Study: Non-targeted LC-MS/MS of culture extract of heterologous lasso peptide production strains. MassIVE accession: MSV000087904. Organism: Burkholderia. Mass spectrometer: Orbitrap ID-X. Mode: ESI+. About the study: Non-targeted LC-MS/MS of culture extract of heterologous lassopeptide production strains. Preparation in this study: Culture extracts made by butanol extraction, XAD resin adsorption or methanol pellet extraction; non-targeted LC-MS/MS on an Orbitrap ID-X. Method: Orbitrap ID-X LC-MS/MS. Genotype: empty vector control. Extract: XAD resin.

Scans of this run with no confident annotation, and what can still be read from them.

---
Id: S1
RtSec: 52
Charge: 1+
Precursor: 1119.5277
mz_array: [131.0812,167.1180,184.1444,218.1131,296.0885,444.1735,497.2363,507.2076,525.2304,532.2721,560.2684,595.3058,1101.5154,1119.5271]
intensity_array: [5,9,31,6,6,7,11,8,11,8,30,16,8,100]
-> The ion at 560.2684 would be the monomer if this is a proton-bound dimer. Mass differences fit H2O to 1101.5154. Low-mass fragments fit 167.1180 C9H15N2O+, 131.0812 C5H11N2O2+.

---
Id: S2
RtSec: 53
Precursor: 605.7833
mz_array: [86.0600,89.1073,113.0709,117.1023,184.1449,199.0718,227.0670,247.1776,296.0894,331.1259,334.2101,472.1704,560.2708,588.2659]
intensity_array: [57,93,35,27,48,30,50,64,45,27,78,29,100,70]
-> Low-mass fragments fit 117.1023 C5H13N2O+, 113.0709 C5H9N2O+, 89.1073 C4H13N2+, 86.0600 C4H8NO+.

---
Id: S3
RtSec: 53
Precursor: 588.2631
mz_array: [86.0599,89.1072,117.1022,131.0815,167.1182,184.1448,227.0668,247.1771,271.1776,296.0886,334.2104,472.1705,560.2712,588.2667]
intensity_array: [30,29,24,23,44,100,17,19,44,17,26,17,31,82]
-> Low-mass fragments fit 167.1182 C9H15N2O+, 131.0815 C5H11N2O2+, 117.1022 C5H13N2O+, 89.1072 C4H13N2+, 86.0599 C4H8NO+.
